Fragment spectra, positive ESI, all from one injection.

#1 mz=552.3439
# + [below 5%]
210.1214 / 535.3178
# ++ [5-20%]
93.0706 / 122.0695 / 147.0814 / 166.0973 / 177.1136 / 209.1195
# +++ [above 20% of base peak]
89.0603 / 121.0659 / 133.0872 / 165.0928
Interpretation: Likely OCCOCCOCCOCCOCCOCCOCCOCCOCCOCCOc1ccccc1 (C26H46O11, [M+NH4]+). Class: Phenol ethers. (p = 0.73). RT 4.5 min.
Chance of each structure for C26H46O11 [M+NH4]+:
- OCCOCCOCCOCCOCCOCCOCCOCCOCCOCCOc1ccccc1: 73%
- other: 27%
Annotated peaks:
- m/z 177.1136 C8H17O4+
- m/z 147.0814 C10H11O+
- m/z 133.0872 C6H13O3+
- m/z 121.0659 C8H9O+
- m/z 93.0706 C7H9+
- m/z 89.0603 C4H9O2+

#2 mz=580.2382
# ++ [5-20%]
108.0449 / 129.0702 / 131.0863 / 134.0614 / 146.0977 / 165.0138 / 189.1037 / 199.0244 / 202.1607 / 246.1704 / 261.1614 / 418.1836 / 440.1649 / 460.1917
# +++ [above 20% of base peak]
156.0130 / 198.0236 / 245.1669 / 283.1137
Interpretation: Losses from the precursor: C6H10O5 to 418.1836. Small ions: 129.0702 C10H9+. RT 4.6 min.

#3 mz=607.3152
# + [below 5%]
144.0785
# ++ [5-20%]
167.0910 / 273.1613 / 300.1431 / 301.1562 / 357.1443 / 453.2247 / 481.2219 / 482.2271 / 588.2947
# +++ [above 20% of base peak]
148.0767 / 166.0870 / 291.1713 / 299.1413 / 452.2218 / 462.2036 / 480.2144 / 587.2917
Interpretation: C33H43N4O7+; most likely C33H42N4O7 as [M+H]+. No structure assigned. Class: Tetrapyrroles and derivatives. This scan alone may not settle the call. (p = 0.81). RT 4.7 min.
Annotated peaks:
- m/z 481.2219 C28H33O7+
- m/z 166.0870 C9H12NO2+
- m/z 148.0767 C9H10NO+

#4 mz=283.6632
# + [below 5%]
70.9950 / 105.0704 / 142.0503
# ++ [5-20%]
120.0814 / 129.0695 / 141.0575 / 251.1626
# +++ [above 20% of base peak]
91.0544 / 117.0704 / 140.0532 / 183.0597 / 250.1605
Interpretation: No confident match or formula. RT 4.7 min.

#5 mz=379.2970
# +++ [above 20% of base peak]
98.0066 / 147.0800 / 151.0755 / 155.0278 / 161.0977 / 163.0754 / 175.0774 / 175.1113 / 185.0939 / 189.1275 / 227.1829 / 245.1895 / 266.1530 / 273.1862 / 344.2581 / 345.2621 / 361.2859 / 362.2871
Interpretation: C22H39N2O3+; most likely C22H38N2O3 as [M+H]+. No structure assigned. This scan alone may not settle the call. (p = 0.83). RT 4.8 min.
Annotated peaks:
- m/z 361.2859 C22H37N2O2+ (H2O lost)
- m/z 344.2581 C22H34NO2+ (H2O + NH3 lost)
- m/z 245.1895 C17H25O+
- m/z 189.1275 C13H17O+
- m/z 175.1113 C12H15O+
- m/z 163.0754 C10H11O2+
- m/z 151.0755 C9H11O2+
- m/z 147.0800 C10H11O+

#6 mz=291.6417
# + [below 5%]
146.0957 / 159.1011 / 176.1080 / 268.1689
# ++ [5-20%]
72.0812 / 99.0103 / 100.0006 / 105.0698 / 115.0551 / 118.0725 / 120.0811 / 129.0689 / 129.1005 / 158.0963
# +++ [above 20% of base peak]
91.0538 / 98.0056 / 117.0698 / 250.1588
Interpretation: Small ions: 72.0812 C4H10N+. RT 4.8 min.

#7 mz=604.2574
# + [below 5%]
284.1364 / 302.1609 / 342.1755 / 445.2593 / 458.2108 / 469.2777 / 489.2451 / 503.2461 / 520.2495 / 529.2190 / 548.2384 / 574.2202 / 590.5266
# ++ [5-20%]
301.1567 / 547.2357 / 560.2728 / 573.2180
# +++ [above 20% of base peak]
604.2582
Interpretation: [M+Na]+ of C30H39N5O5S; best candidate, uncertain: CNC(=O)NC(C(=O)NC(Cc1ccccc1)CC(O)C(Cc1ccccc1)NC(=O)OCc1cncs1)C(C)C. Class: Carboxylic acids and derivatives. Another ion of the same compound would help confirm this. (p = 0.59). RT 4.8 min.
Annotated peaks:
- m/z 604.2582 C30H39N5NaO5S+ (precursor)
- m/z 573.2180 C29H34N4NaO5S+ (CH5N lost)
- m/z 529.2190 C28H34N4NaO3S+ (C2H5NO2 lost)

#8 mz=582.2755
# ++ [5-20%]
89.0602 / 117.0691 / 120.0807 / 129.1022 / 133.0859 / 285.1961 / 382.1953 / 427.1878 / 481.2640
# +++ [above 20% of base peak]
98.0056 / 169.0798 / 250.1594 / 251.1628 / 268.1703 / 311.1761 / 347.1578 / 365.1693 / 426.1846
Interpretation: [M+H]+ of C30H39N5O5S; best candidate, uncertain: CNC(=O)NC(C(=O)NC(Cc1ccccc1)CC(O)C(Cc1ccccc1)NC(=O)OCc1cncs1)C(C)C. Class: Carboxylic acids and derivatives. (p = 0.64). RT 4.8 min.
Chance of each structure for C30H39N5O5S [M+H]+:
- CNC(=O)NC(C(=O)NC(Cc1ccccc1)CC(O)C(Cc1ccccc1)NC(=O)OCc1cncs1)C(C)C: 64%
- other: 36%
Annotated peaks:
- m/z 382.1953 C22H28N3OS+
- m/z 365.1693 C22H25N2OS+
- m/z 285.1961 C18H25N2O+
- m/z 169.0798 C8H13N2S+
- m/z 129.1022 C6H13N2O+
- m/z 120.0807 C8H10N+
- m/z 117.0691 C9H9+
- m/z 98.0056 C4H4NS+

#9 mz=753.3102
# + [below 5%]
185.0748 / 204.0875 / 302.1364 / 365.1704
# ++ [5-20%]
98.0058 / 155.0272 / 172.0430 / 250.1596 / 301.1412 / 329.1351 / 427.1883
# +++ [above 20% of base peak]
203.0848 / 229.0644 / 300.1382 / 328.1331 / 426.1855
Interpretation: [M+H]+ of C37H48N6O7S2; best candidate, uncertain: CC(C)C(NC(=O)N(C)Cc1csc(C(C)(O)CO)n1)C(=O)NC(Cc1ccccc1)CC(O)C(Cc1ccccc1)NC(=O)OCc1cncs1. Class: Carboxylic acids and derivatives. (p = 0.63). RT 4.9 min.
Chance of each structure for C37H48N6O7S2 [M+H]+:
- CC(C)C(NC(=O)N(C)Cc1csc(C(C)(O)CO)n1)C(=O)NC(Cc1ccccc1)CC(O)C(Cc1ccccc1)NC(=O)OCc1cncs1: 63%
- CC(C)C(NC(=O)N(C)Cc1csc(C(C)(C)OO)n1)C(=O)NC(Cc1ccccc1)CC(O)C(Cc1ccccc1)NC(=O)OCc1cncs1: 8%
- other: 29%
Annotated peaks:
- m/z 172.0430 C7H10NO2S+
- m/z 155.0272 C6H7N2OS+
- m/z 98.0058 C4H4NS+

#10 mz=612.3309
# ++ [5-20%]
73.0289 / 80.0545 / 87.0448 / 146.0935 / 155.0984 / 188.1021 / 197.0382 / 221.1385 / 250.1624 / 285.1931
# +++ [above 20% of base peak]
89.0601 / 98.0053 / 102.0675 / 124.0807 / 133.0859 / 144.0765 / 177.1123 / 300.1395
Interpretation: Small ions: 89.0601 C4H9O2+, 87.0448 C4H7O2+, 73.0289 C3H5O2+. RT 4.9 min.

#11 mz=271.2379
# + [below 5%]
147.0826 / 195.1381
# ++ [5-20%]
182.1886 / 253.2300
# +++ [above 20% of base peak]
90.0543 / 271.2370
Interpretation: Ion formula probably C15H31N2O2+. This scan alone may not settle the call. (p = 0.74). RT 4.9 min.
Chance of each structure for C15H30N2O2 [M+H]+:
- 2-[dodecanimidoyl(methyl)amino]acetic acid, CCCCCCCCCCCC(=N)N(C)CC(=O)O: 15%
- other: 85%
Annotated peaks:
- m/z 271.2370 C15H31N2O2+ (precursor)
- m/z 182.1886 C12H24N+ (C3H7NO2 lost)
- m/z 90.0543 C3H8NO2+

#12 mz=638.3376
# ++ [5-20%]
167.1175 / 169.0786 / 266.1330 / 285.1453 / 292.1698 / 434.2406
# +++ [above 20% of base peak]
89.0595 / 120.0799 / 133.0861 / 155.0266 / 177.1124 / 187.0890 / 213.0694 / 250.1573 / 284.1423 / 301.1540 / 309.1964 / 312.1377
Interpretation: C34H48N5O5S+; most likely C34H47N5O5S as [M+H]+. No structure assigned. Class: Carboxylic acids and derivatives. (p = 0.78). RT 4.9 min.
Chance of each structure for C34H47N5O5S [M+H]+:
- CC(=O)NC(Cc1ccccc1)C(O)CC(Cc1ccccc1)NC(=O)C(NC(=O)N(C)Cc1csc(C(C)(C)O)n1)C(C)C (in silico): 12%
- CC(=O)NC(Cc1ccccc1)CC(O)C(Cc1ccccc1)NC(=O)C(NC(=O)N(C)Cc1csc(C(C)(C)O)n1)C(C)C (in silico): 4%
- other: 84%
Annotated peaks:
- m/z 266.1330 C13H20N3OS+
- m/z 187.0890 C8H15N2OS+
- m/z 169.0786 C8H13N2S+
- m/z 167.1175 C9H15N2O+
- m/z 155.0266 C6H7N2OS+
- m/z 120.0799 C8H10N+

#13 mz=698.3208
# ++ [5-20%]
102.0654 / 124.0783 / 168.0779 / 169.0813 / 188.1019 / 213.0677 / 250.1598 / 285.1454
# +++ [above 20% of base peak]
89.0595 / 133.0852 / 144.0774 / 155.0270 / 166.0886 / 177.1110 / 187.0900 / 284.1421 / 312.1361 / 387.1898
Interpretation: Small ions: 89.0595 C4H9O2+. RT 5.0 min.

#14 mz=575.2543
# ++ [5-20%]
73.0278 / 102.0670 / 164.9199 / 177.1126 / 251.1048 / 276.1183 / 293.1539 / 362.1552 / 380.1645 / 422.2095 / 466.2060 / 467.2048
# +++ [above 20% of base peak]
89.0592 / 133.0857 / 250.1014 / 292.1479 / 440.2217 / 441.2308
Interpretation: [M+H]+ of C33H35FN2O6; best candidate, uncertain: para-Hydroxyatorvastatin, CC(C)c1c(C(=O)Nc2ccc(O)cc2)c(-c2ccccc2)c(-c2ccc(F)cc2)n1CCC(O)CC(O)CC(=O)O. Class: Pyrroles. (p = 0.60). RT 5.0 min.
Chance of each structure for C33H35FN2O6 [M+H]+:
- para-Hydroxyatorvastatin, CC(C)c1c(C(=O)Nc2ccc(O)cc2)c(-c2ccccc2)c(-c2ccc(F)cc2)n1CCC(O)CC(O)CC(=O)O: 60%
- ortho-Hydroxyatorvastatin, CC(C)c1c(C(=O)Nc2ccccc2O)c(-c2ccccc2)c(-c2ccc(F)cc2)n1CCC(O)CC(O)CC(=O)O: 12%
- other: 28%
Annotated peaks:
- m/z 467.2048 C31H28FO3+
- m/z 292.1479 C20H19FN+
- m/z 276.1183 C19H15FN+
- m/z 250.1014 C17H13FN+
- m/z 73.0278 C3H5O2+

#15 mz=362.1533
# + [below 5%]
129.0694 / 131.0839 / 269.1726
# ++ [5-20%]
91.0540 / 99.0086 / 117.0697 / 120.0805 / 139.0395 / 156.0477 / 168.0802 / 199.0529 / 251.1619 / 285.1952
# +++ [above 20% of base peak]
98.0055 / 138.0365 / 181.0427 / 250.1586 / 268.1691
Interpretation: Ranked ion formulas (unconfirmed): C18H24N3O3S+, score 0.48. RT 5.0 min.

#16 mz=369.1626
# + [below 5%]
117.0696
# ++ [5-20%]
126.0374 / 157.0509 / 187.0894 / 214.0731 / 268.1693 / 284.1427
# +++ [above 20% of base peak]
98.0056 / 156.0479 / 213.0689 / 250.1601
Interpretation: Ranked ion formulas (unconfirmed): C21H25N2O2S+, score 0.16. RT 5.2 min.

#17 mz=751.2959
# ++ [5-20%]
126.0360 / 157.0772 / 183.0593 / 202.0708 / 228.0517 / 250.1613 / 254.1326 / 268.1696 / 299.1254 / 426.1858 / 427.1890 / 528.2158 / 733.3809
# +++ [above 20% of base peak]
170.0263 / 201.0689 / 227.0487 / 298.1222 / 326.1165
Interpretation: Ion formula probably C37H47N6O7S2+. Class: Carboxylic acids and derivatives. (p = 0.68). RT 5.2 min.
Chance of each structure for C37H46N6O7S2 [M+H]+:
- CC(C(=O)O)c1nc(CN(C)C(=O)NC(C(=O)NC(Cc2ccccc2)CC(O)C(Cc2ccccc2)NC(=O)OCc2cncs2)C(C)C)cs1 (in silico): 16%
- other: 84%
Annotated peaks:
- m/z 250.1613 C15H24NS+
- m/z 170.0263 C7H8NO2S+
- m/z 157.0772 C10H9N2+
- m/z 126.0360 C6H8NS+

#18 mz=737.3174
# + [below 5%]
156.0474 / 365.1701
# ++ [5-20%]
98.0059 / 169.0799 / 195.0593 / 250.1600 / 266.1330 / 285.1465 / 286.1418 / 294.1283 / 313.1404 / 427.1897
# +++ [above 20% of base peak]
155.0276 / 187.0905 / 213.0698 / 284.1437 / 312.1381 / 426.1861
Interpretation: [M+H]+ of C37H48N6O6S2; best candidate, uncertain: Hydroxy Ritonavir, CC(C)C(NC(=O)N(C)Cc1csc(C(C)(C)O)n1)C(=O)NC(Cc1ccccc1)CC(O)C(Cc1ccccc1)NC(=O)OCc1cncs1. Class: Carboxylic acids and derivatives. (p = 0.67). RT 5.3 min.
Chance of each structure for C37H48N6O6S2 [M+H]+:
- Hydroxy Ritonavir, CC(C)C(NC(=O)N(C)Cc1csc(C(C)(C)O)n1)C(=O)NC(Cc1ccccc1)CC(O)C(Cc1ccccc1)NC(=O)OCc1cncs1: 67%
- other: 33%
Annotated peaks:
- m/z 187.0905 C8H15N2OS+
- m/z 156.0474 C7H10NOS+
- m/z 155.0276 C6H7N2OS+
- m/z 98.0059 C4H4NS+

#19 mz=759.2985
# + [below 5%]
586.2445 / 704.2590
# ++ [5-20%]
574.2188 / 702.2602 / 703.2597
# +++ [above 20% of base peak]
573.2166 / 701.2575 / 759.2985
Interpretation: Ion formula probably C37H48N6NaO6S2+. RT 5.3 min.

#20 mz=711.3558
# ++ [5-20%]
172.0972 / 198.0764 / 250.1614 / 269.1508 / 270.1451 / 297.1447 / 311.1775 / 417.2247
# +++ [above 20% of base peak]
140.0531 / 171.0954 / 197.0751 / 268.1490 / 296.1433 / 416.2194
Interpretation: C36H51N6O7S+; most likely C36H50N6O7S as [M+H]+. No structure assigned. Class: Carboxylic acids and derivatives. (p = 0.82). RT 5.4 min.
Annotated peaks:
- m/z 250.1614 C15H24NS+
- m/z 171.0954 C8H15N2S+
- m/z 140.0531 C7H10NS+

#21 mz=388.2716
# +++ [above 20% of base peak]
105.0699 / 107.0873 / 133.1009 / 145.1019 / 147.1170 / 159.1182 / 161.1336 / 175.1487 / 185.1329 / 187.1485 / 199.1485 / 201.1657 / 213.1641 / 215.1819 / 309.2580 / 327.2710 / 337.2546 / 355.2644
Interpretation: Small ions: 147.1170 C11H15+, 105.0699 C8H9+. RT 5.5 min.

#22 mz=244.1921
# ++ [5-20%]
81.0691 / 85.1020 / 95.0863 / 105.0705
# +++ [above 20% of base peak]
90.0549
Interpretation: C13H26NO3+; most likely C13H25NO3 as [M+H]+. No structure assigned. Class: Carboxylic acids and derivatives. (p = 0.98). RT 5.5 min.
Chance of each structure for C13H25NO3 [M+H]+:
- Ala-C10:0, CCCCCCCCCC(=O)NC(C)C(=O)O: 24%
- other: 76%
Annotated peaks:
- m/z 105.0705 C8H9+
- m/z 95.0863 C7H11+
- m/z 90.0549 C3H8NO2+
- m/z 85.1020 C6H13+
- m/z 81.0691 C6H9+

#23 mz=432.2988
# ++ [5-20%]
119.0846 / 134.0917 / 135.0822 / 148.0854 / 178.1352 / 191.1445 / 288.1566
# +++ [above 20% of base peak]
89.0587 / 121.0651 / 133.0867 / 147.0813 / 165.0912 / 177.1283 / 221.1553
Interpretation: C22H42NO7+; most likely C22H38O7 as [M+NH4]+. No structure assigned. This scan alone may not settle the call. (p = 0.80). RT 5.5 min.
Chance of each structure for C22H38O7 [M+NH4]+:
- CC(C)(C)c1ccc(OCCOCCOCCOCCOCCOCCO)cc1 (in silico): 10%
- other: 90%
Annotated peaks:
- m/z 221.1553 C14H21O2+
- m/z 191.1445 C13H19O+
- m/z 177.1283 C12H17O+
- m/z 165.0912 C10H13O2+
- m/z 147.0813 C10H11O+
- m/z 133.0867 C6H13O3+
- m/z 121.0651 C8H9O+
- m/z 119.0846 C9H11+
- m/z 89.0587 C4H9O2+

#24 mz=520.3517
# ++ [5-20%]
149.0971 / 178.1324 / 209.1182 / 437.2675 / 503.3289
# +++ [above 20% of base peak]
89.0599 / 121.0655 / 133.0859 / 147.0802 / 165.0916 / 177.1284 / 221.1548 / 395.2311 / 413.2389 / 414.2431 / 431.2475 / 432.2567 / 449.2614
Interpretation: The ion is C26H50NO9+. (p = 0.93). RT 5.5 min.
Annotated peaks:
- m/z 432.2567 C21H38NO8+ (C5H12O lost)
- m/z 395.2311 C18H35O9+
- m/z 221.1548 C14H21O2+
- m/z 209.1182 C12H17O3+
- m/z 177.1284 C12H17O+
- m/z 165.0916 C10H13O2+
- m/z 149.0971 C10H13O+
- m/z 147.0802 C10H11O+
- m/z 133.0859 C6H13O3+
- m/z 121.0655 C8H9O+
- m/z 89.0599 C4H9O2+

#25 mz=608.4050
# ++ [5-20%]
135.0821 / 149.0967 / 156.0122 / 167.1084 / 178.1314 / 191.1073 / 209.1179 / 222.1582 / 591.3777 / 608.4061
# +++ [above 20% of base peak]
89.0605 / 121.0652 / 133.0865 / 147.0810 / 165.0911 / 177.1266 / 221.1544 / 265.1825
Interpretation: The ion is C30H58NO11+. Class: Benzene and substituted derivatives. This scan alone may not settle the call. (p = 0.94). RT 5.6 min.
Annotated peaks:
- m/z 608.4061 C30H58NO11+ (precursor)
- m/z 591.3777 C30H55O11+ (NH3 lost)
- m/z 221.1544 C14H21O2+
- m/z 209.1179 C12H17O3+
- m/z 191.1073 C12H15O2+
- m/z 177.1266 C12H17O+
- m/z 165.0911 C10H13O2+
- m/z 156.0122 C2H6NO7+
- m/z 149.0967 C10H13O+
- m/z 147.0810 C10H11O+
- m/z 133.0865 C6H13O3+
- m/z 121.0652 C8H9O+
- m/z 89.0605 C4H9O2+

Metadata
Source: Homo sapiens
MS platform: maXis
Preparation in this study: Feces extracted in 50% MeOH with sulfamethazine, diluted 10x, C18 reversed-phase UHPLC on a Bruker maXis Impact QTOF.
Run details: clinical group: HIV infection with opioid and methamphetamine addiction; extract: 50% methanol; treatment: with buffer; method: C18 RP-UHPLC, Bruker maXis Impact; material: feces
Project: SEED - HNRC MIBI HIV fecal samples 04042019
Tags: CMI, SEED, HIV, fecal, Human
Accession: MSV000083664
